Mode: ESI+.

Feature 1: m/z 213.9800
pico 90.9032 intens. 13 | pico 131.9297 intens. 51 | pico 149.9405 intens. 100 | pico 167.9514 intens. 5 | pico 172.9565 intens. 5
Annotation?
Reads as inorganic or metal-containing ion. Observed at 11.1 min.

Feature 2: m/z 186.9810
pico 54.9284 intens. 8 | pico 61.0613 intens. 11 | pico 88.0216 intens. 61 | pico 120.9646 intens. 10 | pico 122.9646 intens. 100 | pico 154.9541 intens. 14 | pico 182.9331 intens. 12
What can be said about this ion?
Reads as inorganic or metal-containing ion. A better scan would help confirm this. Observed at 11.1 min.

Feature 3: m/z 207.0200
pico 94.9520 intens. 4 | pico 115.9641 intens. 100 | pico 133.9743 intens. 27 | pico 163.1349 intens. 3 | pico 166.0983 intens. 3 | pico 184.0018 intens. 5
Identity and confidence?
Reads as inorganic or metal-containing ion. A better scan would help confirm this. Observed at 11.1 min.

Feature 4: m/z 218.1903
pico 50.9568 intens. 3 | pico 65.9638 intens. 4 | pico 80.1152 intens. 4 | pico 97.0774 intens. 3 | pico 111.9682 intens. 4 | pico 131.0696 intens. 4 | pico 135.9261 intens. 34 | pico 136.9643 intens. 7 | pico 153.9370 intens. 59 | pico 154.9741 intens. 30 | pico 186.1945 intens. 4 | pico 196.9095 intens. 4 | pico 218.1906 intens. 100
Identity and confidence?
Reads as inorganic or metal-containing ion. Observed at 10.7 min.

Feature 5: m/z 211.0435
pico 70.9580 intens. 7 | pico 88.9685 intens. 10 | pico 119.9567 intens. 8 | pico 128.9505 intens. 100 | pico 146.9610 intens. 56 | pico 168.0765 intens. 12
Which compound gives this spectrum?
Reads as inorganic or metal-containing ion. Observed at 11.3 min.

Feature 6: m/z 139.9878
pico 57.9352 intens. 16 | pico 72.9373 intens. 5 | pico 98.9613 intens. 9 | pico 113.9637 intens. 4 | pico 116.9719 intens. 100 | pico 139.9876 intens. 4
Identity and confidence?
Reads as inorganic or metal-containing ion. Observed at 11.4 min.

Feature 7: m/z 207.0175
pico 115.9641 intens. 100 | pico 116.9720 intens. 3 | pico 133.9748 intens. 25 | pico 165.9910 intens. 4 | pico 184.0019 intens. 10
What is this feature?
Reads as inorganic or metal-containing ion. Observed at 11.3 min.

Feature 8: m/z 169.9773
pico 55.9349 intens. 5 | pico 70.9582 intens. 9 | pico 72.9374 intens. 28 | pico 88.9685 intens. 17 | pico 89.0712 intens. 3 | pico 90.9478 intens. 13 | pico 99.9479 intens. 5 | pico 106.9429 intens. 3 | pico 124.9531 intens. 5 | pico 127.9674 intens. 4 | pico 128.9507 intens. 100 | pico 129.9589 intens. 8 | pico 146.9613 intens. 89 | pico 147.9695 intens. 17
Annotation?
Reads as inorganic or metal-containing ion. Observed at 11.0 min.

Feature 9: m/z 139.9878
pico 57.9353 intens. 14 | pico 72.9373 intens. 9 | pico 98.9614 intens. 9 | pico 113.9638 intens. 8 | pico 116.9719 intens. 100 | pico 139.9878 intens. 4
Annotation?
Reads as inorganic or metal-containing ion. Observed at 11.0 min.

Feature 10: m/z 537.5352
pico 77.9533 intens. 6 | pico 281.2950 intens. 32 <C18H37N2+> | pico 282.2786 intens. 100 <C18H36NO+> | pico 299.3046 intens. 26 <C18H39N2O+> | pico 362.4479 intens. 8
What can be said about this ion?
Tentatively N-[2-(hexadecanoylamino)ethyl]hexadecanamide, CCCCCCCCCCCCCCCC(=O)NCCNC(=O)CCCCCCCCCCCCCCC or a related isomer (C34H68N2O2, [M+H]+). Class: Fatty Acyls. Observed at 10.9 min.
Chance of each structure for C34H68N2O2 [M+H]+: N-[2-(hexadecanoylamino)ethyl]hexadecanamide, CCCCCCCCCCCCCCCC(=O)NCCNC(=O)CCCCCCCCCCCCCCC 0.42; 2-hexyl-N-[2-(2-hexyldecanoylamino)ethyl]decanamide, CCCCCCCCC(CCCCCC)C(=O)NCCNC(=O)C(CCCCCC)CCCCCCCC 0.04; not listed 0.54

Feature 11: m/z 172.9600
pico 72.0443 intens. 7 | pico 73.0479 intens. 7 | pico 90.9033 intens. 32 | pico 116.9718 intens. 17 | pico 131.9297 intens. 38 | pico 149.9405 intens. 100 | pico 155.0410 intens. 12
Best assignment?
Reads as inorganic or metal-containing ion. Observed at 11.0 min.

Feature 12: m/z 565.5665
pico 59.9018 intens. 6 | pico 62.0795 intens. 7 | pico 146.1786 intens. 6 | pico 164.9332 intens. 6 | pico 196.9666 intens. 6 | pico 204.1750 intens. 6 <C14H22N+> | pico 281.2945 intens. 34 <C18H37N2+> | pico 282.2783 intens. 100 <C18H36NO+> | pico 299.3057 intens. 14 <C18H39N2O+> | pico 309.3258 intens. 27 <C20H41N2+> | pico 310.3084 intens. 100 | pico 327.3381 intens. 28 <C20H43N2O+> | pico 333.7579 intens. 7 | pico 349.2925 intens. 7
Best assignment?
Ion formula C36H73N2O2+; adduct and structure open. Observed at 11.1 min.

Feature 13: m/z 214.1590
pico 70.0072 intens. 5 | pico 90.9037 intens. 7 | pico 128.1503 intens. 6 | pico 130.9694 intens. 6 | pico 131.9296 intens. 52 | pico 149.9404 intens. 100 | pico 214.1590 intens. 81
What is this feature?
Reads as inorganic or metal-containing ion. Observed at 11.3 min.

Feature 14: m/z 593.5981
pico 309.3258 intens. 31 <C20H41N2+> | pico 310.3096 intens. 100 <C20H40NO+> | pico 311.3129 intens. 12 | pico 327.3380 intens. 15 <C20H43N2O+> | pico 394.3634 intens. 3 | pico 466.8960 intens. 4 | pico 586.0121 intens. 3
What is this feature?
Tentatively CCCCCCCCCCCCCCCCCC(=O)NCCNC(=O)CCCCCCCCCCCCCCCCC or a related isomer (C38H76N2O2, [M+H]+). Class: Fatty Acyls. Observed at 11.0 min.
Chance of each structure for C38H76N2O2 [M+H]+: CCCCCCCCCCCCCCCCCC(=O)NCCNC(=O)CCCCCCCCCCCCCCCCC 0.44; not listed 0.56

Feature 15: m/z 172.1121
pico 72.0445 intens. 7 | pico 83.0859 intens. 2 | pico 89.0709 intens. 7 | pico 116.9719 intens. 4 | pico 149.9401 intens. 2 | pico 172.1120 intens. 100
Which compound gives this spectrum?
Not annotated. Observed at 11.4 min.

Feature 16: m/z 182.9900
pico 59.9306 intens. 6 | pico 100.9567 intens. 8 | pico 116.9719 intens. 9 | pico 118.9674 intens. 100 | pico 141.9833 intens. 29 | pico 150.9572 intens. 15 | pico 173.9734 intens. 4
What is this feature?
Reads as inorganic or metal-containing ion. Observed at 11.0 min.

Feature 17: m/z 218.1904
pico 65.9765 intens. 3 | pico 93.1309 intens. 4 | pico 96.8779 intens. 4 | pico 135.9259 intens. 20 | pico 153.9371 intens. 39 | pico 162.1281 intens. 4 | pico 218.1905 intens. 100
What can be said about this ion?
Reads as inorganic or metal-containing ion. Observed at 11.1 min.

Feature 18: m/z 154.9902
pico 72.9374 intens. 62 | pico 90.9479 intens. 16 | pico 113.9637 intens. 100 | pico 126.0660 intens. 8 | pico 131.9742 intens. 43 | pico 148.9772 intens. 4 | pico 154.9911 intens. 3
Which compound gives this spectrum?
Reads as inorganic or metal-containing ion. Observed at 11.0 min.

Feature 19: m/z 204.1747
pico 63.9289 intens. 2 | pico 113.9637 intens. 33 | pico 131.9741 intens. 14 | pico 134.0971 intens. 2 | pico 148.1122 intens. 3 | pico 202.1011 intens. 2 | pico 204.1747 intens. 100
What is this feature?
No confident match or formula. Observed at 11.4 min.

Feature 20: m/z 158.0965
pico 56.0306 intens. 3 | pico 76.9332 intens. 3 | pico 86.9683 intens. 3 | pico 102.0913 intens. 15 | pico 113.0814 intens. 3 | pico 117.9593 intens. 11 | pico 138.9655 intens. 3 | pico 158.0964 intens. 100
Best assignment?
Reads as inorganic or metal-containing ion. A better scan would help confirm this. Observed at 11.1 min.

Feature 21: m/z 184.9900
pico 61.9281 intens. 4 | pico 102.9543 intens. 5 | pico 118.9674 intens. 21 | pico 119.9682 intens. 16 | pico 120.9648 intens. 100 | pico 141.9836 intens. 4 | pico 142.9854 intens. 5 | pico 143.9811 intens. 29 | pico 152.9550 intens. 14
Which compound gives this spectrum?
Reads as inorganic or metal-containing ion. Observed at 11.3 min.

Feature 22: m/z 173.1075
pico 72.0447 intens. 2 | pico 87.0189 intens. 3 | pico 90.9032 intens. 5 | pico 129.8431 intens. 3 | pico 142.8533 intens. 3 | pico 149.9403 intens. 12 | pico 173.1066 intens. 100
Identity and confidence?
Reads as inorganic or metal-containing ion. Observed at 11.2 min.

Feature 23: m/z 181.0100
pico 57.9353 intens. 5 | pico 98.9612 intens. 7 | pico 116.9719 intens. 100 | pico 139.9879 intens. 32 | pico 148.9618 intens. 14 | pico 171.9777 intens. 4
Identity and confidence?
Reads as inorganic or metal-containing ion. Observed at 11.1 min.

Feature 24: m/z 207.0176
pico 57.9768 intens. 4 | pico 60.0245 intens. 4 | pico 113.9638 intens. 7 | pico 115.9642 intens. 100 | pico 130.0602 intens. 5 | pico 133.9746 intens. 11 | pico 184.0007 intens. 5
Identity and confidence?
Reads as inorganic or metal-containing ion. Observed at 10.9 min.

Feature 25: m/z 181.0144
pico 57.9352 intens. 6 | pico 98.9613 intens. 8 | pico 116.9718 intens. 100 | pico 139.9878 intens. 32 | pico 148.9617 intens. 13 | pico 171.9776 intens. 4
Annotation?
Reads as inorganic or metal-containing ion. Observed at 11.3 min.

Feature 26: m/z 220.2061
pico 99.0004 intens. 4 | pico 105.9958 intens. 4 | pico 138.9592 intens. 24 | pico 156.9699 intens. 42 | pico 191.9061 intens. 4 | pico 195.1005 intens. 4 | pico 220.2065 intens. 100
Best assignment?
Reads as inorganic or metal-containing ion. A better scan would help confirm this. Observed at 11.1 min.

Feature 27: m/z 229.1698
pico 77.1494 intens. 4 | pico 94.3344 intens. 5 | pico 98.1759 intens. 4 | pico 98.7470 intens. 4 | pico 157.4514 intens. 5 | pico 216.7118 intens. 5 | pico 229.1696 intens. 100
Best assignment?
Best ion formula, uncertain: C15H21N2+. Another ion of the same compound would help confirm this. Observed at 10.9 min.

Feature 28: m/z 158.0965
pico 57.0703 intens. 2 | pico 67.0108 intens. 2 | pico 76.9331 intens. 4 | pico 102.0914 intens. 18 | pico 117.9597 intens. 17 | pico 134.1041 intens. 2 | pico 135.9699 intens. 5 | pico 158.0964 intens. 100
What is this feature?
Reads as inorganic or metal-containing ion. A better scan would help confirm this. Observed at 10.7 min.

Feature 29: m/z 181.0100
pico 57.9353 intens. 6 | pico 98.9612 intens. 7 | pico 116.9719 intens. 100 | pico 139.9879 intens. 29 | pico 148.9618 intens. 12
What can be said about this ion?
Reads as inorganic or metal-containing ion. Observed at 11.5 min.

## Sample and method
Acquired on: Q Exactive
Method: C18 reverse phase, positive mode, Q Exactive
Run type: blank
Data set: CMI - SEED - Cecum Metabolomics
Repository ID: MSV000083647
